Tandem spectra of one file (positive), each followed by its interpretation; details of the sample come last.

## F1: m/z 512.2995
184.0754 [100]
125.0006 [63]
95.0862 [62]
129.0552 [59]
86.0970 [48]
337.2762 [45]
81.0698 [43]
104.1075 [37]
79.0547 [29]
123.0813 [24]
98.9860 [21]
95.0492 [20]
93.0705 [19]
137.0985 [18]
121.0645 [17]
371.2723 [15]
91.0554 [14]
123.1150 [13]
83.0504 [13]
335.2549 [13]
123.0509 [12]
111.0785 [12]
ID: By mass alone: 104.1075 C5H14NO+, 95.0862 C7H11+, 93.0705 C7H9+, 86.0970 C5H12N+. Commonly read as 104.1075 (choline), though other structures fit. Formula candidates: C23H47NO9P+ 0.38; C28H43NNaO6+ 0.10. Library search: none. tR 2.6 min.

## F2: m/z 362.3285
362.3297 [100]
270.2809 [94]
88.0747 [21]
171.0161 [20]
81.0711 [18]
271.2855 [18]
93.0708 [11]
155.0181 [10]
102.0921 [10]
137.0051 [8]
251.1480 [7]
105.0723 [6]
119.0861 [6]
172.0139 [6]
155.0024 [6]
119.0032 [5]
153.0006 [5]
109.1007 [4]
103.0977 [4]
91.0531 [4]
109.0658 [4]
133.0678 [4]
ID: By mass alone: 93.0708 C7H9+, 88.0747 C4H10NO+, 81.0711 C6H9+. Formula candidates: C20H44NO4+ 0.32. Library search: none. tR 2.6 min.

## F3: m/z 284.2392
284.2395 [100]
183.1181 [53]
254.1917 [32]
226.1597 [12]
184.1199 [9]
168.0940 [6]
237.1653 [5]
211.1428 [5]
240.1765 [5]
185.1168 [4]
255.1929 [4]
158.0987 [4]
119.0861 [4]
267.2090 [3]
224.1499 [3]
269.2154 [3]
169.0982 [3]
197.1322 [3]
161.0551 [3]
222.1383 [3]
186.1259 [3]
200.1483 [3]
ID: Ion formula probably C20H30N+. A better scan would help confirm this. tR 2.6 min.

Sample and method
Organism or sample type: Mus musculus
MS platform: maXis
Preparation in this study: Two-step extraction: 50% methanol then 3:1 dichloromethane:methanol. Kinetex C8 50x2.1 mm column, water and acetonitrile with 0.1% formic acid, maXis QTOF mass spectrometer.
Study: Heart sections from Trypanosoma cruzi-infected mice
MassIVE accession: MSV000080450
